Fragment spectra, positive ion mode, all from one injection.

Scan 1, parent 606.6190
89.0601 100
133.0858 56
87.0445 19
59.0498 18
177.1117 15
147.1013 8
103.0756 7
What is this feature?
Fragments with one fitting formula: 89.0601 C4H9O2+, 87.0445 C4H7O2+, 59.0498 C3H7O+. It comes off at 4.1 min.

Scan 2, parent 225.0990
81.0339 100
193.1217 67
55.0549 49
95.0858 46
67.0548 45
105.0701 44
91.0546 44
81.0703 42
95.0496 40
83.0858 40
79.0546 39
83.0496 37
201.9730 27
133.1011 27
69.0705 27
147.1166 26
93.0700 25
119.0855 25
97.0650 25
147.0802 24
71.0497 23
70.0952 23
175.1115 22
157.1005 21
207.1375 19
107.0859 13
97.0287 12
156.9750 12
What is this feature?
Fragments with one fitting formula: 107.0859 C8H11+, 105.0701 C8H9+, 95.0858 C7H11+, 93.0700 C7H9+, 91.0546 C7H7+, 83.0858 C6H11+, 81.0703 C6H9+, 79.0546 C6H7+, 69.0705 C5H9+, 67.0548 C5H7+, 55.0549 C4H7+. It comes off at 4.0 min.

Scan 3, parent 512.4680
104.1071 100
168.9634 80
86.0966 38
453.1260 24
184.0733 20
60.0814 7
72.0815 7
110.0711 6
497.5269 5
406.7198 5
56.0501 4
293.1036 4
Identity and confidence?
Fragments with one fitting formula: 104.1071 C5H14NO+, 86.0966 C5H12N+, 72.0815 C4H10N+, 60.0814 C3H10N+. It comes off at 4.0 min.

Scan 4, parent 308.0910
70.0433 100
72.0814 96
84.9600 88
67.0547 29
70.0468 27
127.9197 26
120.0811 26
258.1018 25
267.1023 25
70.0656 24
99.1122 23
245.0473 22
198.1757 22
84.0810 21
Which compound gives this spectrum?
Fragments with one fitting formula: 120.0811 C8H10N+, 84.0810 C5H10N+, 72.0814 C4H10N+, 70.0656 C4H8N+, 67.0547 C5H7+. It comes off at 4.0 min.

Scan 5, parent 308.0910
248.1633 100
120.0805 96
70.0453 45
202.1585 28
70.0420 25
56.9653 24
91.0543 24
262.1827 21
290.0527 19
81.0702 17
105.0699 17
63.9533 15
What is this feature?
Fragments with one fitting formula: 105.0699 C8H9+, 91.0543 C7H7+, 81.0702 C6H9+. It comes off at 4.0 min.

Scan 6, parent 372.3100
146.0599 100
86.0968 97 C5H12N+
68.0502 89 C4H6N+
185.1286 81
139.1229 37
118.0655 30 C8H8N+
168.0798 22
130.0651 20 C9H8N+
84.0446 20 C4H6NO+
69.0704 19 C5H9+
128.0704 18 C6H10NO2+
246.2262 18
70.0658 18 C4H8N+
Annotation?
Ion formula probably C21H42NO4+. A better scan would help confirm this. It comes off at 4.0 min.

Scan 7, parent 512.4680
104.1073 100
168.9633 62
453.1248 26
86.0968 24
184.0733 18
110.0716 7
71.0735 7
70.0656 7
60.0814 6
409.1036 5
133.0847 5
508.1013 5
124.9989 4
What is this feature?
Fragments with one fitting formula: 104.1073 C5H14NO+, 86.0968 C5H12N+, 70.0656 C4H8N+, 60.0814 C3H10N+. It comes off at 4.0 min.

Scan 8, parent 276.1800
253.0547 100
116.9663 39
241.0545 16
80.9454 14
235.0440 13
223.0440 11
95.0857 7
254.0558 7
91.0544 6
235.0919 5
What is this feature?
Fragments with one fitting formula: 95.0857 C7H11+, 91.0544 C7H7+. It comes off at 4.0 min.

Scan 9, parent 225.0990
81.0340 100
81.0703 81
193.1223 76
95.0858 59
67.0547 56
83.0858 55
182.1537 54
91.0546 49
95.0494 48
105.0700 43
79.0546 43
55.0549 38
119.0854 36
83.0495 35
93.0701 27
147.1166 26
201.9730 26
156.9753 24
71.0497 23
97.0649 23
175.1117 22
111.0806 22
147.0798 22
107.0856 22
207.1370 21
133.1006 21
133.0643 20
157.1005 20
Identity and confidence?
Fragments with one fitting formula: 107.0856 C8H11+, 105.0700 C8H9+, 95.0858 C7H11+, 93.0701 C7H9+, 91.0546 C7H7+, 83.0858 C6H11+, 81.0703 C6H9+, 79.0546 C6H7+, 67.0547 C5H7+, 55.0549 C4H7+. It comes off at 4.0 min.

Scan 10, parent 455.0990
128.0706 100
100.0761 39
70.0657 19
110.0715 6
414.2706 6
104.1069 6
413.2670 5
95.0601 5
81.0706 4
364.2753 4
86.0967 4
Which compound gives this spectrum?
Fragments with one fitting formula: 104.1069 C5H14NO+, 70.0657 C4H8N+. It comes off at 4.1 min.

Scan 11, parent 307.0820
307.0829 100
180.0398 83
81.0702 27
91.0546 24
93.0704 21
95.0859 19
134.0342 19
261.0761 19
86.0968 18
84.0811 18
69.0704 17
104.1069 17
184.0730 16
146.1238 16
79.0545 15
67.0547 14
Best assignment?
Ion formula C16H11N4O3+; adduct and structure open. A better scan would help confirm this. It comes off at 4.0 min.

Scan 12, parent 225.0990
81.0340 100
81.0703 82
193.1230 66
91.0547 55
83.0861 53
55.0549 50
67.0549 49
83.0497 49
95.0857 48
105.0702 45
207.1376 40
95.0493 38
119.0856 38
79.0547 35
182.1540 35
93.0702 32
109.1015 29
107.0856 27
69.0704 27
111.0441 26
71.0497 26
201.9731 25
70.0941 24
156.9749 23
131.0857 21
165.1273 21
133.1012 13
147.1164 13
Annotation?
Fragments with one fitting formula: 131.0857 C10H11+, 109.1015 C8H13+, 107.0856 C8H11+, 105.0702 C8H9+, 95.0857 C7H11+, 93.0702 C7H9+, 91.0547 C7H7+, 83.0861 C6H11+, 81.0703 C6H9+, 79.0547 C6H7+, 69.0704 C5H9+, 67.0549 C5H7+, 55.0549 C4H7+. It comes off at 4.0 min.

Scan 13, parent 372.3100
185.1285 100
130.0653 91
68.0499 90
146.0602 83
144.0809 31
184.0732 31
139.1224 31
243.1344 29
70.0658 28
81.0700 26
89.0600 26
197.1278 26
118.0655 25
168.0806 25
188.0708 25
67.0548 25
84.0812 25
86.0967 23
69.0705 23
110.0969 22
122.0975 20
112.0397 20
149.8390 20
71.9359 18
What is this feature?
Fragments with one fitting formula: 144.0809 C10H10N+, 130.0653 C9H8N+, 122.0975 C8H12N+, 118.0655 C8H8N+, 112.0397 C5H6NO2+, 110.0969 C7H12N+, 89.0600 C4H9O2+, 86.0967 C5H12N+, 84.0812 C5H10N+, 81.0700 C6H9+, 70.0658 C4H8N+, 69.0705 C5H9+, 68.0499 C4H6N+, 67.0548 C5H7+. It comes off at 4.1 min.

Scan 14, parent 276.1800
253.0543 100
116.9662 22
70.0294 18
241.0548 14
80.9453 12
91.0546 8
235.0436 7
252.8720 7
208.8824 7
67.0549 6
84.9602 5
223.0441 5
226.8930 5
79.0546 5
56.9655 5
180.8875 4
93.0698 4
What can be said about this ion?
Fragments with one fitting formula: 91.0546 C7H7+, 70.0294 C3H4NO+, 67.0549 C5H7+. It comes off at 4.0 min.

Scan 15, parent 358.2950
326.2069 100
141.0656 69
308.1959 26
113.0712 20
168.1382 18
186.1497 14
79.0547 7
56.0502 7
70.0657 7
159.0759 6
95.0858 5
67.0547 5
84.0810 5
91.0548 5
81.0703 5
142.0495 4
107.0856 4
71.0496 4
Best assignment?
Ion formula probably C20H40NO4+. A better scan would help confirm this. Much of the strong signal is not assigned to this ion. It comes off at 4.0 min.

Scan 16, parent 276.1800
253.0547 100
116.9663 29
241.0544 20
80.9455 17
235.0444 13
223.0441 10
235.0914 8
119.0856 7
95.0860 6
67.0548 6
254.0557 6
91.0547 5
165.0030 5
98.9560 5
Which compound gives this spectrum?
Fragments with one fitting formula: 119.0856 C9H11+, 95.0860 C7H11+, 91.0547 C7H7+, 67.0548 C5H7+. It comes off at 4.1 min.

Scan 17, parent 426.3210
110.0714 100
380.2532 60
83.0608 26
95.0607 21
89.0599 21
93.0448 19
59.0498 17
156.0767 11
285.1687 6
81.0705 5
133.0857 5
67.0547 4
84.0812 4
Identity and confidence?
Fragments with one fitting formula: 95.0607 C5H7N2+, 89.0599 C4H9O2+, 83.0608 C4H7N2+, 59.0498 C3H7O+. It comes off at 4.0 min.

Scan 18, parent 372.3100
86.0968 100 C5H12N+
146.0600 95
185.1287 78
130.0648 73 C9H8N+
68.0501 43 C4H6N+
70.0657 37 C4H8N+
69.0704 30 C5H9+
103.0545 27 C8H7+
327.3580 21
56.0501 20 C3H6N+
93.0703 20 C7H9+
139.1229 20
84.0816 19 C5H10N+
107.0489 18 C7H7O+
65.0334 17
73.9095 17
Identity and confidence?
Ion formula probably C21H42NO4+. A better scan would help confirm this. It comes off at 4.0 min.

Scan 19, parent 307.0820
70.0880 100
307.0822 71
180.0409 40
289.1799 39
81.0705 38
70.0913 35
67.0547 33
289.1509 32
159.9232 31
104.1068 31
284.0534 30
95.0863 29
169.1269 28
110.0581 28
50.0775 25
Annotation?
Ion formula probably C15H15O7+. A better scan would help confirm this. It comes off at 4.0 min.

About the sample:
Organism: Papio
Acquired on: Q Exactive
Preparation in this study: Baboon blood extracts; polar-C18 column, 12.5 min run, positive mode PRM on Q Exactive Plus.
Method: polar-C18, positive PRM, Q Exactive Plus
Material: blood
Data set: Massive UTEP BB Pos PRM 04192019
